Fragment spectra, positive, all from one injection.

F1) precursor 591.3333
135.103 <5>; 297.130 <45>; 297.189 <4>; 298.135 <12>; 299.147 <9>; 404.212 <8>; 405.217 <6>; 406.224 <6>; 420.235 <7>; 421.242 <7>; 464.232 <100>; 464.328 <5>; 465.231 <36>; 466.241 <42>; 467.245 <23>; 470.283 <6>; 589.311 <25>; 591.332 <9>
Formula candidates: C37H43N4O3+ (score 0.13, explains 100%). Retention 375 s.

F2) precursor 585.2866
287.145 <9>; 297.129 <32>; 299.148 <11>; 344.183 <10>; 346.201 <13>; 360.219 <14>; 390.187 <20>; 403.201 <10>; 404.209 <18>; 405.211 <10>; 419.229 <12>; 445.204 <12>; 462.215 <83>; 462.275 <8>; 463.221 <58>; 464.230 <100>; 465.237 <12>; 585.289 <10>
Formula candidates: C29H45O12+ (score 0.10, explains 97%). Retention 376 s.

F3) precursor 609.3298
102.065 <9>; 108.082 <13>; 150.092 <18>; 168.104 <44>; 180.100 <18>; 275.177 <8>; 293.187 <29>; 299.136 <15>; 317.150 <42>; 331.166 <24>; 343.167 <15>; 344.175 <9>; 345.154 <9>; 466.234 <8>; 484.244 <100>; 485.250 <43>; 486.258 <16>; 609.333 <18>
C33H45N4O7+; most likely C33H44N4O7 as [M+H]+. No structure assigned. Class: Tetrapyrroles and derivatives. This scan alone may not settle the call. Estimated probability 0.85. Retention 401 s.
Possible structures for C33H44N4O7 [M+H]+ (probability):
- CCC1=C(C)C(Cc2[nH]c(Cc3[nH]c(CC4NC(=O)C(C)=C4CCO)c(C)c3CCC(=O)O)c(CCC(=O)O)c2C)NC1=O: 0.11
- other: 0.89
Peak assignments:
- 609.333 = precursor
- 345.154 = C17H21N4O4+
- 344.175 = C22H22N3O+
- 168.104 = C9H14NO2+
- 150.092 = C9H12NO+
- 108.082 = C7H10N+
- 102.065 = C3H8N3O+

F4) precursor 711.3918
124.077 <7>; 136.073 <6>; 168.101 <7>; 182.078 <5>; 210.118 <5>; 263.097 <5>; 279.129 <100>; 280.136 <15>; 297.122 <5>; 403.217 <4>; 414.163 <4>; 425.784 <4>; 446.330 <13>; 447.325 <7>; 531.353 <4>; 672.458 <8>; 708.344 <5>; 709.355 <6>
No confident match or formula. Retention 406 s.

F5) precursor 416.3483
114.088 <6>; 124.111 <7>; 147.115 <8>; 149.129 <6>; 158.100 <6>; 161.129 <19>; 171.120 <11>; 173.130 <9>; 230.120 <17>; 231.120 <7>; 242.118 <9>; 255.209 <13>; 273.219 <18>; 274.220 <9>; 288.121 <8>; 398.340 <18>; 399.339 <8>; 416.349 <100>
The ion is C27H46NO2+. This scan alone may not settle the call. Retention 408 s.

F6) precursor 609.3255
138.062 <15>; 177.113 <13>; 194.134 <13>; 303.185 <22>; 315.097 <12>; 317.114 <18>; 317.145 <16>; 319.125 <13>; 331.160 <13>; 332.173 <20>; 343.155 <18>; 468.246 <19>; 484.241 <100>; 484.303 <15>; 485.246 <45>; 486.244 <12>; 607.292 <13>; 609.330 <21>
C33H45N4O7+; most likely C33H44N4O7 as [M+H]+. No structure assigned. This scan alone may not settle the call. Estimated probability 0.79. Retention 408 s.
Possible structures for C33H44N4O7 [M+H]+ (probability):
- CCC1=C(C)C(Cc2[nH]c(Cc3[nH]c(CC4NC(=O)C(C)=C4CCO)c(C)c3CCC(=O)O)c(CCC(=O)O)c2C)NC1=O: 0.10
- other: 0.90
Peak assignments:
- 609.330 = precursor
- 486.244 = C27H36NO7+
- 484.241 = C26H34N3O6+
- 468.246 = C26H34N3O5+
- 331.160 = C13H23N4O6+
- 317.145 = C12H21N4O6+

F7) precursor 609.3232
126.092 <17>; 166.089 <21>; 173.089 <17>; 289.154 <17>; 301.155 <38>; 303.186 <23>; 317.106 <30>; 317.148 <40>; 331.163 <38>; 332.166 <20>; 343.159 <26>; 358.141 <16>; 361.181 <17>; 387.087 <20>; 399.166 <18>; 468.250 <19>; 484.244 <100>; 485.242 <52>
Ion formula probably C33H45N4O7+. This scan alone may not settle the call. Estimated probability 0.71. Retention 409 s.
Peak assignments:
- 399.166 = C20H23N4O5+
- 361.181 = C24H25O3+
- 332.166 = C22H22NO2+
- 303.186 = C21H23N2+
- 126.092 = C7H12NO+

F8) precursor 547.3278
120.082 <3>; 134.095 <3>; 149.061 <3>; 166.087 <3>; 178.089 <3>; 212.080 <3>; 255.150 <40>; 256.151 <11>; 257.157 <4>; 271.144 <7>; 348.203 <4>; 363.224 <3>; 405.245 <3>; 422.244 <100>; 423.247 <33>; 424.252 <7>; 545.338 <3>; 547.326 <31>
C32H43N4O4+; most likely C32H42N4O4 as [M+H]+. No structure assigned. Class: Tetrapyrroles and derivatives. Estimated probability 0.77. Retention 414 s.
Peak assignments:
- 547.326 = precursor
- 271.144 = C16H19N2O2+
- 255.150 = C16H19N2O+

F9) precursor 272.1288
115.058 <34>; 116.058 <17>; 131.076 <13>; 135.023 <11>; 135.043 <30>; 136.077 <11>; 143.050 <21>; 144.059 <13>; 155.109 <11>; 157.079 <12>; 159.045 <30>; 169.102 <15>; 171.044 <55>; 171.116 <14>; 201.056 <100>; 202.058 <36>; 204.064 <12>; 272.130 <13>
Tentatively Piperyline, O=C(C=CC=Cc1ccc2c(c1)OCO2)N1CCCC1 (C16H17NO3, [M+H]+). Class: Benzodioxoles. Estimated probability 0.56. Retention 414 s.
Possible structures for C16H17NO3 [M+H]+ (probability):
- Piperyline, O=C(C=CC=Cc1ccc2c(c1)OCO2)N1CCCC1: 0.56
- other: 0.44
Peak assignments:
- 272.130 = precursor
- 204.064 = C11H10NO3+ loss of C5H8
- 201.056 = C12H9O3+ loss of C4H9N
- 171.116 = C13H15+
- 171.044 = C11H7O2+
- 169.102 = C13H13+
- 159.045 = C10H7O2+
- 143.050 = C10H7O+
- 136.077 = C8H10NO+
- 135.043 = C8H7O2+

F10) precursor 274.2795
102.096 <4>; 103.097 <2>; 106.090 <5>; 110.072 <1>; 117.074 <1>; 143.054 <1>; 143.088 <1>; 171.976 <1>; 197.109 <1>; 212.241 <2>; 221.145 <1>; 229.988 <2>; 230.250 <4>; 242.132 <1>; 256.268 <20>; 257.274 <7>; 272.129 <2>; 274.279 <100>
Mass differences fit H2O to 256.268. Retention 422 s.

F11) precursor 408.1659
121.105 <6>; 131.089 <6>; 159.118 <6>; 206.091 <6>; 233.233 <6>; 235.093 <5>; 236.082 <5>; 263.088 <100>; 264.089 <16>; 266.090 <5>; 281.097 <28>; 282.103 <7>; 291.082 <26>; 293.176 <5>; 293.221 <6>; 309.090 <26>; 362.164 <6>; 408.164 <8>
Not annotated. Retention 424 s.

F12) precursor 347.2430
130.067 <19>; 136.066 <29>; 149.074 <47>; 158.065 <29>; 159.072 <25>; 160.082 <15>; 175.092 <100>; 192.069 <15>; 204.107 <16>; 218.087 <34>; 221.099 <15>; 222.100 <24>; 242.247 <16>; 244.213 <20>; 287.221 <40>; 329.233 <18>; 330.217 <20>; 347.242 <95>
Mass differences fit NH3 to 330.217, H2O to 329.233, C2H4O2 to 287.221. Retention 428 s.

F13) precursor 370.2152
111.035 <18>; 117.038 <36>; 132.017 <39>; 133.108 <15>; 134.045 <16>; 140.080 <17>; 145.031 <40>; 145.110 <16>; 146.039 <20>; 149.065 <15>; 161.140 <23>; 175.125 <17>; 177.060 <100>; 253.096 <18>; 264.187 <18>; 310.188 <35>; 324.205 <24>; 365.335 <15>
Low-mass fragments fit 161.140 C6H17N4O+. Retention 432 s.

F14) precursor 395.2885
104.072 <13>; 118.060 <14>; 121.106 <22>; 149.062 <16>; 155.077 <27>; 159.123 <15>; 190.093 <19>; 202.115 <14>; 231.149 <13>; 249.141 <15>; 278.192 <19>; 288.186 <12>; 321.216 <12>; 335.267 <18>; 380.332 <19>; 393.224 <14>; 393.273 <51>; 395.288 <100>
Mass differences fit C2H4O2 to 335.267. Low-mass fragments fit 104.072 C4H10NO2+. Retention 438 s.

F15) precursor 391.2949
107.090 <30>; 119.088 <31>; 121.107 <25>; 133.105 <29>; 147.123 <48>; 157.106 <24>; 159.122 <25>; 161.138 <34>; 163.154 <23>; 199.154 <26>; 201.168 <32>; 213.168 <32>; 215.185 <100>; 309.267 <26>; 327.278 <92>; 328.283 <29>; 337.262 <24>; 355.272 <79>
Mass differences fit 2 H2O to 355.272, 3 H2O to 337.262, CH2O2 + H2O to 327.278. Low-mass fragments fit 163.154 C6H19N4O+, 147.123 C5H15N4O+. Retention 449 s.

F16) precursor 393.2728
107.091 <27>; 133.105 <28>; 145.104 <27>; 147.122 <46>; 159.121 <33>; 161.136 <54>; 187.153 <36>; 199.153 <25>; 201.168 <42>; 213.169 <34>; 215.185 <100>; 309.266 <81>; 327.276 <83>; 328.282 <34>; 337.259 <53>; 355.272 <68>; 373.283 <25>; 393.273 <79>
No annotation. Retention 451 s.

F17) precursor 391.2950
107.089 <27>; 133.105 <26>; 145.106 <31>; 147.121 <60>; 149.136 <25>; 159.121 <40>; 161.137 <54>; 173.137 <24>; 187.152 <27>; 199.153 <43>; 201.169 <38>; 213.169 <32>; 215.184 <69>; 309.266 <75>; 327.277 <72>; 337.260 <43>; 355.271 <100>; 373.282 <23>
Mass differences fit H2O to 373.282, CH2O2 + H2O to 327.277. Retention 452 s.

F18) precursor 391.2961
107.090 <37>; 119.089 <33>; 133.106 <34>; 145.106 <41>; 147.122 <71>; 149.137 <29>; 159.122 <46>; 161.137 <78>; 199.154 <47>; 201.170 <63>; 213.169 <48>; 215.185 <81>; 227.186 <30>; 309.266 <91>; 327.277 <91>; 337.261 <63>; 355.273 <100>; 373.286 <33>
Mass differences fit H2O to 373.286, 2 H2O to 355.273, CH2O2 + H2O to 327.277. Retention 454 s.

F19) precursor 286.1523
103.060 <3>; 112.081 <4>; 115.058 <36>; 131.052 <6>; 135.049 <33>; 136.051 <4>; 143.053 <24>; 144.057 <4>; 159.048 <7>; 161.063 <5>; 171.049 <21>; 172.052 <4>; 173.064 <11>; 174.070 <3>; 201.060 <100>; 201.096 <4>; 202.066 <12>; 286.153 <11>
Ion formula probably C16H20N3O2+. This scan alone may not settle the call. Some main peaks are unassigned, so the spectrum may be mixed. Retention 456 s.

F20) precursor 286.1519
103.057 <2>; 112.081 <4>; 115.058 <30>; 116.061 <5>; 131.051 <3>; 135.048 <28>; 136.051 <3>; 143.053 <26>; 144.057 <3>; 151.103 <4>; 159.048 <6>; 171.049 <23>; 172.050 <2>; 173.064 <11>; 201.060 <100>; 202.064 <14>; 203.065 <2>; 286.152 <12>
Ion formula probably C16H20N3O2+. This scan alone may not settle the call. Some main peaks are unassigned, so the spectrum may be mixed. Retention 457 s.

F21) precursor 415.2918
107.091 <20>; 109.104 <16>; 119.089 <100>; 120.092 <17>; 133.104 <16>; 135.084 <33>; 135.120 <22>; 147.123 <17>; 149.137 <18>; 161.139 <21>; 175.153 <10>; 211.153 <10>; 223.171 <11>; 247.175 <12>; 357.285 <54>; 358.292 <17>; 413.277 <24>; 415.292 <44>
No confident match or formula. Retention 467 s.

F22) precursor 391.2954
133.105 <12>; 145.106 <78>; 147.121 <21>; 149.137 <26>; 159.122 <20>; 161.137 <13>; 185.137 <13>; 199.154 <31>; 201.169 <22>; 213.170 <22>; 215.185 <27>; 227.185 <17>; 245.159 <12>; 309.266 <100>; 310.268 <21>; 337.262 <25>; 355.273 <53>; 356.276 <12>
Mass differences fit 2 H2O to 355.273, 3 H2O to 337.262. Retention 473 s.

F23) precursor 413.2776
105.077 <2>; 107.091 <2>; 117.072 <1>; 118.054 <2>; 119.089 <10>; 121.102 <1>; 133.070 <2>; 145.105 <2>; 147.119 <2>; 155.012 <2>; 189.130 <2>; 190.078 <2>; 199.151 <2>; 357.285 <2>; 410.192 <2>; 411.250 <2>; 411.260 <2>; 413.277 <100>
Low-mass fragments fit 121.102 C9H13+. Retention 474 s.

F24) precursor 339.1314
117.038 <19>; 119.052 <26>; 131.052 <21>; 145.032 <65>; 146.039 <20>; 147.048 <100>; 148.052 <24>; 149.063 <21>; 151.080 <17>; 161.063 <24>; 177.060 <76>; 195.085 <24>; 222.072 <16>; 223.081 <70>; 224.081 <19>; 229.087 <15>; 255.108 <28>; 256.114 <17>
Formula candidates: C17H18F3N2O2+ (score 0.22, explains 100%). Retention 477 s.

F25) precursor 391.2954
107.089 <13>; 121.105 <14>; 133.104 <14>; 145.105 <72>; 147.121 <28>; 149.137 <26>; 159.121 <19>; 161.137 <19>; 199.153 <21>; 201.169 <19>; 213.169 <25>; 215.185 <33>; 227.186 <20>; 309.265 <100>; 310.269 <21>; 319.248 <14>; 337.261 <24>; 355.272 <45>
Mass differences fit 2 H2O to 355.272, 3 H2O to 337.261. Retention 478 s.

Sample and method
Organism or sample type: Homo sapiens
Acquired on: maXis
Study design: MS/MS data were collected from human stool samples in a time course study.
Sample: method: maXis instrument, MS/MS; material: stool
Dataset: Human Stool Study from Human Stool
Keywords: Human, Time Course, Stool
MassIVE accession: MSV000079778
